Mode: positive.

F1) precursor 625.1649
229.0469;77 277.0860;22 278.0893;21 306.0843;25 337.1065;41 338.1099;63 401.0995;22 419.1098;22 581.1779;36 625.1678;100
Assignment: Precursor loses CO2 to 581.1779. Eluted at 355 s.

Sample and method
Sample origin: Stachytarpheta cayennensis
Acquired on: Q Exactive
Material: plant
Latitude and longitude as deposited: 21.64 N, 158.05 W
Method: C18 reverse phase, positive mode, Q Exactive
Extract: methanol-water (4:1)
Data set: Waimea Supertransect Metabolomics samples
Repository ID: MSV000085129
